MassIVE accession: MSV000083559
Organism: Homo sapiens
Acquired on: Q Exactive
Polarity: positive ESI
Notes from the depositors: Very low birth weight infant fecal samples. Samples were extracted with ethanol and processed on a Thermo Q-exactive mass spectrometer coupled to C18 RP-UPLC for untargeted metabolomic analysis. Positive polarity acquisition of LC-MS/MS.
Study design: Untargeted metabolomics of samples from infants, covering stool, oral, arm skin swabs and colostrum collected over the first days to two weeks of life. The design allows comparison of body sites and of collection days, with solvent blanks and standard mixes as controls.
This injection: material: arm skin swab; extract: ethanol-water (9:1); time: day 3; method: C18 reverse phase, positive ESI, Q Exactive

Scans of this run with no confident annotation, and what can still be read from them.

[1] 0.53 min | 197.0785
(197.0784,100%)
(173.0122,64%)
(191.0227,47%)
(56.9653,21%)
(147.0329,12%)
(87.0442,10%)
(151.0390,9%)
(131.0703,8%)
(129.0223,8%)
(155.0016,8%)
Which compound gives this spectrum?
Ion formula probably C8H14NaO4+. A better scan would help confirm this. Some main peaks are unassigned, so the spectrum may be mixed.

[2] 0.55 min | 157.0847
(97.0648,100%) (C6H9O+)
(111.0805,97%) (C7H11O+)
(139.0753,80%) (C8H11O2+)
(125.0025,72%)
(111.0441,43%) (C6H7O2+)
(106.9919,41%)
(115.0754,35%) (C6H11O2+)
(69.0702,34%) (C5H9+)
(157.0844,33%) (C8H13O3+ precursor)
(97.0077,25%)
Which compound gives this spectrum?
C8H13O3+; most likely C8H12O3 as [M+H]+. No structure assigned. (p = 0.76).
Possible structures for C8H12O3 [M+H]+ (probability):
6-(2-oxopropyl)oxan-2-one, CC(=O)CC1CCCC(=O)O1: 0.07
5-butanoyloxolan-2-one, CCCC(=O)C1CCC(=O)O1: 0.05
3-(3-oxobutyl)oxolan-2-one, CC(=O)CCC1CCOC1=O: 0.03
not listed: 0.85

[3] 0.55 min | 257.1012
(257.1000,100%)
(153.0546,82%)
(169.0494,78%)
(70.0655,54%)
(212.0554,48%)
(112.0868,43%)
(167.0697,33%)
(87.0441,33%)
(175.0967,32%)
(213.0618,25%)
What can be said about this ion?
By mass alone: 87.0441 C4H7O2+, 70.0655 C4H8N+.

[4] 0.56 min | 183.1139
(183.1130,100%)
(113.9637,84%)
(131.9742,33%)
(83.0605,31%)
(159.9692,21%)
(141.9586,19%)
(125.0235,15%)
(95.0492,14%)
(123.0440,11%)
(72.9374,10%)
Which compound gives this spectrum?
Ion formula probably C9H15N2O2+. This spectrum alone may not be enough to confirm it. Some main peaks are unassigned, so the spectrum may be mixed.

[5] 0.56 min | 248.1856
(230.1389,100%)
(130.0863,76%)
(83.0606,54%)
(167.1072,38%) (C10H15O2+)
(124.0868,31%)
(184.1328,29%) (C10H18NO2+)
(84.0809,24%)
(212.1277,23%)
(161.0962,20%)
(71.0495,20%) (C4H7O+)
Identity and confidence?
Ion formula probably C12H26NO4+. A better scan would help confirm this. (p = 0.79)

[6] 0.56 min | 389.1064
(389.1051,100%) (C14H22NaO11+ precursor)
(329.0841,56%) (C12H18NaO9+)
(163.0753,11%) (C10H11O2+)
(124.0395,10%)
(133.0489,9%) (C5H9O4+)
(74.0966,7%)
(140.0683,7%)
(208.0969,6%)
(226.1083,6%)
(330.0888,6%)
Identity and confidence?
C14H22NaO11+; most likely C14H22O11 as [M+Na]+. No structure assigned. This ion alone may not settle the call. (p = 0.74)

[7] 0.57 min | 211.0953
(149.0598,100%) (C9H9O2+)
(105.0336,54%) (C7H5O+)
(211.0934,27%)
(150.0633,11%)
(138.0550,7%)
(166.0500,5%)
(106.0368,5%)
(153.0546,5%) (C8H9O3+)
(184.0600,4%)
(87.0442,3%)
What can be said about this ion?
Tentatively 2-(2-Hydroxyethoxy)ethyl benzoate, O=C(OCCOCCO)c1ccccc1 or a related isomer (C11H14O4, [M+H]+). Class: Benzene and substituted derivatives. (p = 0.52).
Possible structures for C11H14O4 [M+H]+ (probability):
2-(2-Hydroxyethoxy)ethyl benzoate, O=C(OCCOCCO)c1ccccc1: 0.43
not listed: 0.57

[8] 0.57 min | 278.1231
(131.0703,100%) (C6H11O3+)
(103.0389,96%) (C4H7O3+)
(102.0550,56%) (C4H8NO2+)
(149.0235,37%) (C8H5O3+)
(113.0596,35%) (C6H9O2+)
(85.0286,32%) (C4H5O2+)
(260.1489,27%)
(235.1686,13%)
(123.0439,12%) (C7H7O2+)
(56.0500,11%) (C3H6N+)
Identity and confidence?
C11H20NO7+; most likely C11H19NO7 as [M+H]+. No structure assigned. A better scan would help confirm this. (p = 0.86)

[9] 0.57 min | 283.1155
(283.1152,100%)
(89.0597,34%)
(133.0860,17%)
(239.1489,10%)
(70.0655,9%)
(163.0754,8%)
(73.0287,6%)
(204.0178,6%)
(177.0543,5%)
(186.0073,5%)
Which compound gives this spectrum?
By mass alone: 89.0597 C4H9O2+, 73.0287 C3H5O2+, 70.0655 C4H8N+.

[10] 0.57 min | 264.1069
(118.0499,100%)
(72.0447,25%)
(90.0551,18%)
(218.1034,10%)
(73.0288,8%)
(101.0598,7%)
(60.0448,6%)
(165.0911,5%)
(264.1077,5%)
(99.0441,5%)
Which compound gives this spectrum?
Neutral losses: C6H10O4 to 118.0499. Candidate ion formulas, none certain: C10H18NO7+ 0.90. If right, neutral C10H17NO7, [M+H]+. Assuming C10H18NO7+: fragment formulas: 218.1034 C9H16NO5+, 118.0499 C4H8NO3+, 101.0598 C5H9O2+, 99.0441 C5H7O2+, 90.0551 C3H8NO2+, 73.0288 C3H5O2+, 72.0447 C3H6NO+, 60.0448 C2H6NO+.

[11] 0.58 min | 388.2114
(329.0830,100%)
(163.0752,66%) (C10H11O2+)
(74.0967,41%) (C4H12N+)
(180.0656,24%) (C9H10NO3+)
(140.0686,17%)
(124.0393,17%) (C6H6NO2+)
(133.0498,13%) (C5H9O4+)
(133.0856,13%)
(103.0758,12%) (C5H11O2+)
(346.2650,12%)
Annotation?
Ion formula probably C22H30NO5+. (p = 0.64)

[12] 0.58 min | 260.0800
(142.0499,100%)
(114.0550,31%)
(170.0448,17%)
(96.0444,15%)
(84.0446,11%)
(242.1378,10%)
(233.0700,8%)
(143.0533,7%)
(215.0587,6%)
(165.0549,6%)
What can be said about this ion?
By mass alone: 142.0499 C6H8NO3+, 114.0550 C5H8NO2+, 84.0446 C4H6NO+.

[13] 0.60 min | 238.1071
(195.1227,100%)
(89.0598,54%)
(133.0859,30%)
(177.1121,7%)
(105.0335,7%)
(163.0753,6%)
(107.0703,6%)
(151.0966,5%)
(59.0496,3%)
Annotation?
The ion is C12H16NO4+. Some main peaks are unassigned, so the spectrum may be mixed.

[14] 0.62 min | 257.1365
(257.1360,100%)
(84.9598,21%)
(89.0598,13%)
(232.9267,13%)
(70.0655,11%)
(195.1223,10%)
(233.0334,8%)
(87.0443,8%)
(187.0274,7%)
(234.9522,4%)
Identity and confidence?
By mass alone: 89.0598 C4H9O2+, 87.0443 C4H7O2+, 70.0655 C4H8N+.

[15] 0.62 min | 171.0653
(125.0597,100%) (C7H9O2+)
(148.9771,95%)
(126.0549,56%)
(81.0700,54%) (C6H9+)
(89.0710,47%)
(111.0804,42%)
(130.9663,40%)
(95.0492,37%) (C6H7O+)
(153.0910,33%)
(111.0440,32%) (C6H7O2+)
Best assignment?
C8H11O4+; most likely C8H10O4 as [M+H]+. No structure assigned. (p = 0.87)

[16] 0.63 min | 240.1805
(195.1227,100%) (C8H19O5+)
(89.0598,53%) (C4H9O2+)
(133.0859,29%)
(196.1260,10%)
(177.1122,6%) (C8H17O4+)
(107.0703,6%) (C4H11O3+ (*OCCOCCO))
(151.0966,5%) (C6H15O4+ (*OCCOCCOCCO))
(105.0336,3%)
(90.0630,2%)
(134.0892,2%)
Identity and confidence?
[M+NH4]+ of C10H22O5, probably 3,6,9,12-Tetraoxatetradecan-1-ol, CCOCCOCCOCCOCCO. Class: Organooxygen compounds. (p = 0.73).
Possible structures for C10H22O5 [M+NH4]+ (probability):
3,6,9,12-Tetraoxatetradecan-1-ol, CCOCCOCCOCCOCCO: 0.73
not listed: 0.27

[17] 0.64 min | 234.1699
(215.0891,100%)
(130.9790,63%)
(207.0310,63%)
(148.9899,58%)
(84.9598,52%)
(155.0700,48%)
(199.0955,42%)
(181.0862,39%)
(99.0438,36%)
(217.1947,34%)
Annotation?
C11H24NO4+; most likely C11H20O4 as [M+NH4]+. No structure assigned. Some main peaks are unassigned, so the spectrum may be mixed.

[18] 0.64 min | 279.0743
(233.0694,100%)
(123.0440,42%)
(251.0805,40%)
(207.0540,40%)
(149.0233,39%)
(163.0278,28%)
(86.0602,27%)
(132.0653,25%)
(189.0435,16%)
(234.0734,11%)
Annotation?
Neutral losses: CO to 251.0805, CH2O2 to 233.0694. By mass alone: 132.0653 C5H10NO3+, 86.0602 C4H8NO+. Candidate ion formulas, none certain: C10H16ClN2O5+ 0.09.

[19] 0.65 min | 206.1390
(171.0652,100%)
(113.0597,60%) (C6H9O2+)
(153.0910,53%) (C9H13O2+)
(111.0805,47%) (C7H11O+)
(125.0599,36%) (C7H9O2+)
(105.0334,35%) (C7H5O+)
(171.1012,29%) (C9H15O3+)
(76.0759,29%)
(95.0491,28%) (C6H7O+)
(81.0701,26%) (C6H9+)
Annotation?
Ion formula probably C9H20NO4+. (p = 0.81)

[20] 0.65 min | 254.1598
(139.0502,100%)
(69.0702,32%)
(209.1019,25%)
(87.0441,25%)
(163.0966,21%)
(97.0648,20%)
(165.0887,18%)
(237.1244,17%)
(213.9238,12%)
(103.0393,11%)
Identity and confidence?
Ion formula probably C10H24NO6+. A better scan would help confirm this.

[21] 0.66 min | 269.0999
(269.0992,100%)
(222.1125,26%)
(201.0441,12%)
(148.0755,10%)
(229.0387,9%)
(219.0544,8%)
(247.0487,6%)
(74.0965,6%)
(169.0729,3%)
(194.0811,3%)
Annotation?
Ion formula probably C11H18NaO6+. A better scan would help confirm this.

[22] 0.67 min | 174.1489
(174.1489,100%) (C9H20NO2+ precursor)
(74.0603,52%) (C3H8NO+)
(87.0442,17%) (C4H7O2+)
(150.0145,13%)
(97.0649,12%) (C6H9O+)
(71.0494,8%) (C4H7O+)
(99.0442,8%)
(155.1068,8%)
(118.0863,8%) (C5H12NO2+)
(123.1167,6%)
Annotation?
Tentatively CC1(C)CC(O)CC(C)(C)N1O (C9H19NO2, [M+H]+). (p = 0.54).
Possible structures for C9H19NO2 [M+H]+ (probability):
CC1(C)CC(O)CC(C)(C)N1O: 0.54
3,3,7,7-tetramethyloxazepan-5-ol, CC1(C)CC(O)CC(C)(C)ON1: 0.03
not listed: 0.43

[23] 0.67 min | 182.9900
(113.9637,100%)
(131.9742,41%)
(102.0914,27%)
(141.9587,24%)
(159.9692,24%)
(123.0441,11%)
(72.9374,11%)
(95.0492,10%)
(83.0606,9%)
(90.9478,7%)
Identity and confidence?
Reads as inorganic or metal-containing ion. A better scan would help confirm this. (p = 0.78)

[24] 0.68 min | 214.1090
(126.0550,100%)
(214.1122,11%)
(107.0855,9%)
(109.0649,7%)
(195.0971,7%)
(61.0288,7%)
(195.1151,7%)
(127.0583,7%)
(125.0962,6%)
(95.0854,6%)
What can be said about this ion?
By mass alone: 107.0855 C8H11+, 95.0854 C7H11+, 61.0288 C2H5O2+.

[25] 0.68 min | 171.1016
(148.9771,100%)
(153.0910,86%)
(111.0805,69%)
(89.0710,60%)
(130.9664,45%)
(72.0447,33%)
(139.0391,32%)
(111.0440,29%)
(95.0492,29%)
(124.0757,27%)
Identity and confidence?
C9H15O3+; most likely C9H14O3 as [M+H]+. No structure assigned.

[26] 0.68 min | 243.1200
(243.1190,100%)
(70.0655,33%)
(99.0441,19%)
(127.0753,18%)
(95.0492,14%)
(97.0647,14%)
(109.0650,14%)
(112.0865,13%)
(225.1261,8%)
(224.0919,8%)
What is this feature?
By mass alone: 112.0865 C5H10N3+.

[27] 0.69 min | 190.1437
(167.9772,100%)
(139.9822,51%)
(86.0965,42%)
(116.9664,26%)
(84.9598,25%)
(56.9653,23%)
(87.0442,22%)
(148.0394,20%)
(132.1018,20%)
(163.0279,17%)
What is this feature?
Ion formula probably C9H20NO3+. Some main peaks are unassigned, so the spectrum may be mixed.

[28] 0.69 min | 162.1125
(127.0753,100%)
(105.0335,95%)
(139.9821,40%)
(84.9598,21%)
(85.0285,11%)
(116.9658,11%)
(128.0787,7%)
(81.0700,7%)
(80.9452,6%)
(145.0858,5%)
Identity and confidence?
C7H16NO3+; most likely C7H12O3 as [M+NH4]+. No structure assigned. Some main peaks are unassigned, so the spectrum may be mixed.

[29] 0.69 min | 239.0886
(239.0887,100%) (C10H16NaO5+ precursor)
(105.0335,66%) (C7H5O+)
(163.0754,60%) (C10H11O2+)
(195.1227,32%)
(89.0598,32%) (C4H9O2+)
(59.0496,31%) (C3H7O+)
(133.0859,14%) (C6H13O3+)
(179.0680,8%) (C8H12NaO3+)
(164.0789,7%)
(221.0777,6%) (C10H14NaO4+)
Identity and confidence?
Ion formula probably C10H16NaO5+. A better scan would help confirm this. (p = 0.76)

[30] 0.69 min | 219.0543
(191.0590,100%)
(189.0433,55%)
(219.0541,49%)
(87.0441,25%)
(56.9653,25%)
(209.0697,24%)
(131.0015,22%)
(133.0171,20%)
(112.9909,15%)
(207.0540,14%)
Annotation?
Probably not a sample metabolite as such: calcium adduct ion, CaC7H15O5+. (p = 0.96)

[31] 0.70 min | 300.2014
(87.0442,100%) (C4H7O2+)
(219.1228,35%) (C10H19O5+)
(131.0703,21%) (C6H11O3+)
(237.1327,15%) (C10H21O6+)
(89.0596,10%) (C4H9O2+)
(88.0472,5%)
(157.0827,5%)
(167.0692,4%)
(220.1262,3%)
(133.0857,2%)
Best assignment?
Tentatively Hexaethylene glycol, OCCOCCOCCOCCOCCOCCO (C12H26O7, [M+NH4]+). (p = 0.60).
Possible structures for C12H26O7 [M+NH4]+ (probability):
Hexaethylene glycol, OCCOCCOCCOCCOCCOCCO: 0.60
not listed: 0.40

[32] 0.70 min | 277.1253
(259.1149,100%) (C10H20NaO6+)
(277.1255,81%) (C10H22NaO7+ precursor)
(260.1185,12%)
(219.0546,7%)
(132.0655,7%)
(235.1688,6%)
(86.0602,5%)
(191.0592,4%)
(98.9753,4%)
(213.9229,3%)
Which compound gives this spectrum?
C10H22NaO7+; most likely C10H22O7 as [M+Na]+. No structure assigned. A better scan would help confirm this. (p = 0.81)

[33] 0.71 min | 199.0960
(154.0862,100%)
(181.0859,53%) (C10H13O3+)
(139.0753,39%) (C8H11O2+)
(128.9508,34%)
(135.0804,28%) (C9H11O+)
(111.0805,22%) (C7H11O+)
(99.0440,21%) (C5H7O2+)
(126.0914,21%)
(157.0838,20%)
(199.0953,19%) (C10H15O4+ precursor)
Annotation?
C10H15O4+; most likely C10H14O4 as [M+H]+. No structure assigned. A better scan would help confirm this. (p = 0.88).
Possible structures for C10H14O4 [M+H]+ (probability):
1-(2-methyl-5-oxooxolan-2-yl)pentane-1,4-dione, CC(=O)CCC(=O)C1(C)CCC(=O)O1: 0.32
2-(3-carboxy-2-hydroxypropyl)-3-methyl-2-cyclopentenone, CC1=C(CC(O)CC(=O)O)C(=O)CC1: 0.05
Stagonolide d, CC1OC(=O)CCC(O)C=CC2OC12: 0.04
not listed: 0.59

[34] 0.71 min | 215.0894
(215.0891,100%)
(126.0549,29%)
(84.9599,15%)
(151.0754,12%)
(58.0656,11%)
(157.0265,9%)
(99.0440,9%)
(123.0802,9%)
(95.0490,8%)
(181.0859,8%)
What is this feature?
Ion formula probably C8H16NaO5+. This spectrum alone may not be enough to confirm it.
